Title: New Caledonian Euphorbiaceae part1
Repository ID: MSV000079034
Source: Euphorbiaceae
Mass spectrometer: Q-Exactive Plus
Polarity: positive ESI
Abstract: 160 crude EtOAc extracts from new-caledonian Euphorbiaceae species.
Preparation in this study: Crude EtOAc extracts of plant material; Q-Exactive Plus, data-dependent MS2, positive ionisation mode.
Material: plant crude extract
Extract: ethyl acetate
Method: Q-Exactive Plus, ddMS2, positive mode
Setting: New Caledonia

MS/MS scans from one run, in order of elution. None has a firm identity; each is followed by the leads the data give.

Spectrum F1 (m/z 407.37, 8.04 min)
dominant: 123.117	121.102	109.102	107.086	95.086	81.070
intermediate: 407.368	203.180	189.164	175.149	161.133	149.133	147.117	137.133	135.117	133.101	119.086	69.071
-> By mass alone: 137.133 C10H17+, 119.086 C9H11+, 109.102 C8H13+, 107.086 C8H11+, 95.086 C7H11+, 81.070 C6H9+, 69.071 C5H9+.

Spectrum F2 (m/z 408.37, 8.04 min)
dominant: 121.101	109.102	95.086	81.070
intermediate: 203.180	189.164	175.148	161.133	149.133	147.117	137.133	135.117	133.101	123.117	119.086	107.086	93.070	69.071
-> Best ion formula, uncertain: C30H47+. What was isolated is the M+1 isotope of that ion.

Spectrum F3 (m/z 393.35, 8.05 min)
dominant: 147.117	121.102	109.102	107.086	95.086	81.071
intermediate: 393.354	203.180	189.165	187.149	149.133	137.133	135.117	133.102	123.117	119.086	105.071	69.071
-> By mass alone: 137.133 C10H17+, 119.086 C9H11+, 109.102 C8H13+, 107.086 C8H11+, 105.071 C8H9+, 95.086 C7H11+.

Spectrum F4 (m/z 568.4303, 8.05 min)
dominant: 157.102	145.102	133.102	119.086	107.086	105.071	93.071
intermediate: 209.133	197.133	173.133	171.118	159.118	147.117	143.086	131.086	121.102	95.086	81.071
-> By mass alone: 171.118 C13H15+, 157.102 C12H13+, 143.086 C11H11+, 131.086 C10H11+, 119.086 C9H11+, 107.086 C8H11+, 105.071 C8H9+.

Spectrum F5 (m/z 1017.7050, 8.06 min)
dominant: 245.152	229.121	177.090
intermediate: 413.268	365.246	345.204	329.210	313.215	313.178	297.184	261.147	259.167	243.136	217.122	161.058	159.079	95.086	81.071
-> By mass alone: 95.086 C7H11+, 81.071 C6H9+.

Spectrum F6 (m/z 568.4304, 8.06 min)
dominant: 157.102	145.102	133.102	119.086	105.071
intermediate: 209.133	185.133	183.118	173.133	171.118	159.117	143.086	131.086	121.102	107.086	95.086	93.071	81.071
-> By mass alone: 171.118 C13H15+, 157.102 C12H13+, 143.086 C11H11+, 131.086 C10H11+, 119.086 C9H11+, 107.086 C8H11+, 105.071 C8H9+, 95.086 C7H11+, 93.071 C7H9+.

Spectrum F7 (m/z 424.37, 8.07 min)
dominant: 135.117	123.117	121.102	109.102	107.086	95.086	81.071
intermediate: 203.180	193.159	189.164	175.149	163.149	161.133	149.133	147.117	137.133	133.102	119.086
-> By mass alone: 137.133 C10H17+, 119.086 C9H11+, 109.102 C8H13+, 107.086 C8H11+, 95.086 C7H11+, 81.071 C6H9+.

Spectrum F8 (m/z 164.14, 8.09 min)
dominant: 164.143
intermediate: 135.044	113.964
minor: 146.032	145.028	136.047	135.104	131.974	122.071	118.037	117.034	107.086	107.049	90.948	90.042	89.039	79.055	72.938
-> Unassigned.

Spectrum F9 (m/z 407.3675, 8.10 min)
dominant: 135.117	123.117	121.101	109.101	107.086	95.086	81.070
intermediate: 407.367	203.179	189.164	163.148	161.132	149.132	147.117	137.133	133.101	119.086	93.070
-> By mass alone: 137.133 C10H17+, 119.086 C9H11+, 109.101 C8H13+, 107.086 C8H11+, 95.086 C7H11+, 93.070 C7H9+, 81.070 C6H9+.

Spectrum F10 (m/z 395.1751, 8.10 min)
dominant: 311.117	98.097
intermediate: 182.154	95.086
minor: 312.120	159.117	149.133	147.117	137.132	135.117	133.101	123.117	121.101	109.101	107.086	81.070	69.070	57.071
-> By mass alone: 137.132 C10H17+, 109.101 C8H13+, 107.086 C8H11+, 98.097 C6H12N+, 95.086 C7H11+, 81.070 C6H9+, 69.070 C5H9+, 57.071 C4H9+.

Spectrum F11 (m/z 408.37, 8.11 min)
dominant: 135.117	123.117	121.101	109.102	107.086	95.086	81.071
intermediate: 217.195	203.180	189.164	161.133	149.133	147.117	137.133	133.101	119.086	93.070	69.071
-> Best ion formula, uncertain: C30H47+. What was isolated is the M+1 isotope of that ion.

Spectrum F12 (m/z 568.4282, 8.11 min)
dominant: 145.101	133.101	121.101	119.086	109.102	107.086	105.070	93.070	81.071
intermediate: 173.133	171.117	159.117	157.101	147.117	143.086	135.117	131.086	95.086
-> By mass alone: 171.117 C13H15+, 157.101 C12H13+, 143.086 C11H11+, 131.086 C10H11+, 119.086 C9H11+, 109.102 C8H13+, 107.086 C8H11+, 105.070 C8H9+, 95.086 C7H11+, 93.070 C7H9+, 81.071 C6H9+.

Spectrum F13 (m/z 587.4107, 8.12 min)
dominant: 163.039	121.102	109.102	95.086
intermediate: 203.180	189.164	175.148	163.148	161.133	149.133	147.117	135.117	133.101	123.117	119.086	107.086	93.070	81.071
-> By mass alone: 119.086 C9H11+, 109.102 C8H13+, 107.086 C8H11+, 95.086 C7H11+, 93.070 C7H9+, 81.071 C6H9+.

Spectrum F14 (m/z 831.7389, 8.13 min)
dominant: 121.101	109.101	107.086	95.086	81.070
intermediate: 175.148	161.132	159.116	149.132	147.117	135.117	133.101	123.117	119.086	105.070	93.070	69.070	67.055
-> By mass alone: 119.086 C9H11+, 109.101 C8H13+, 107.086 C8H11+, 105.070 C8H9+, 95.086 C7H11+, 93.070 C7H9+, 81.070 C6H9+, 69.070 C5H9+, 67.055 C5H7+.

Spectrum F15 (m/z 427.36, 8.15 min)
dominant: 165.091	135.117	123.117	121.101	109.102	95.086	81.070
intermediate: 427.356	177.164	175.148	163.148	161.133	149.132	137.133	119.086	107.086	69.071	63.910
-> By mass alone: 137.133 C10H17+, 119.086 C9H11+, 109.102 C8H13+, 107.086 C8H11+, 95.086 C7H11+, 81.070 C6H9+, 69.071 C5H9+.

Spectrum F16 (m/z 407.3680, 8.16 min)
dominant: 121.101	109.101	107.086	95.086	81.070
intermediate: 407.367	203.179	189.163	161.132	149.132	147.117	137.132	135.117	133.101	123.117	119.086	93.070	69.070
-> By mass alone: 137.132 C10H17+, 119.086 C9H11+, 109.101 C8H13+, 107.086 C8H11+, 95.086 C7H11+, 93.070 C7H9+, 81.070 C6H9+, 69.070 C5H9+.

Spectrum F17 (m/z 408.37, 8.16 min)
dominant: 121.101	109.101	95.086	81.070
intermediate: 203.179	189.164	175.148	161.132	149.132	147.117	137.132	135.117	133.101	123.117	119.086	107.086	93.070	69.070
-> Composition C30H47+; not identified further. What was isolated is the M+1 isotope of that ion.

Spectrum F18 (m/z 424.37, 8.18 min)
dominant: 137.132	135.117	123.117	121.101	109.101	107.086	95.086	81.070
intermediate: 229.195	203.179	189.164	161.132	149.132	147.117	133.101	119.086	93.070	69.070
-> By mass alone: 137.132 C10H17+, 119.086 C9H11+, 109.101 C8H13+, 107.086 C8H11+, 95.086 C7H11+, 93.070 C7H9+, 81.070 C6H9+, 69.070 C5H9+.

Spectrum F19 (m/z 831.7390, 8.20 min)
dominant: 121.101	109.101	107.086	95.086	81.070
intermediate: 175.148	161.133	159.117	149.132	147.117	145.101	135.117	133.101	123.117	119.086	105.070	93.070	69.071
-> By mass alone: 119.086 C9H11+, 109.101 C8H13+, 107.086 C8H11+, 105.070 C8H9+, 95.086 C7H11+, 93.070 C7H9+, 81.070 C6H9+, 69.071 C5H9+.

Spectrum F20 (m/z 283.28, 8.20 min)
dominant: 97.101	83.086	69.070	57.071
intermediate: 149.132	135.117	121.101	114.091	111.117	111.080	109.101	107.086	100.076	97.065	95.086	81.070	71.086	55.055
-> By mass alone: 83.086 C6H11+, 81.070 C6H9+, 71.086 C5H11+, 69.070 C5H9+, 57.071 C4H9+, 55.055 C4H7+.

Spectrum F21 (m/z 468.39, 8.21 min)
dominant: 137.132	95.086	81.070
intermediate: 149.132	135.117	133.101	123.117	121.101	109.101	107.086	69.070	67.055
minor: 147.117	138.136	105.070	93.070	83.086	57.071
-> By mass alone: 137.132 C10H17+, 109.101 C8H13+, 107.086 C8H11+, 105.070 C8H9+, 95.086 C7H11+, 93.070 C7H9+, 83.086 C6H11+, 81.070 C6H9+, 69.070 C5H9+, 67.055 C5H7+, 57.071 C4H9+.

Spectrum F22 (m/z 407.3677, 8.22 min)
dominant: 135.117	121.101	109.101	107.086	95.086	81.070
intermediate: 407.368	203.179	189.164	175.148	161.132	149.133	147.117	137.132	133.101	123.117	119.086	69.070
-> By mass alone: 137.132 C10H17+, 119.086 C9H11+, 109.101 C8H13+, 107.086 C8H11+, 95.086 C7H11+, 81.070 C6H9+, 69.070 C5H9+.

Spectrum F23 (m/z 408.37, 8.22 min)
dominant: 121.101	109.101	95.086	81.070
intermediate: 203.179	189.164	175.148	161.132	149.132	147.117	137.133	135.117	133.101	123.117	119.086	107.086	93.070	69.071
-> Composition C30H47+; not identified further. What was isolated is the M+1 isotope of that ion.

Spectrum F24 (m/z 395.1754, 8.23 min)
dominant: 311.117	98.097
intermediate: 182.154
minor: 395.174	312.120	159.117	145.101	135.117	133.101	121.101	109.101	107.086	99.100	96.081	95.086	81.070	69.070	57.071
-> By mass alone: 98.097 C6H12N+, 95.086 C7H11+, 81.070 C6H9+, 69.070 C5H9+.

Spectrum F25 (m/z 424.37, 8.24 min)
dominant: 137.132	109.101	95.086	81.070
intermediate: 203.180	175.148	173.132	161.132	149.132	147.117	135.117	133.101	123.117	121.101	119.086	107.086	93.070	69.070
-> By mass alone: 137.132 C10H17+, 119.086 C9H11+, 109.101 C8H13+, 107.086 C8H11+, 95.086 C7H11+, 93.070 C7H9+, 81.070 C6H9+, 69.070 C5H9+.
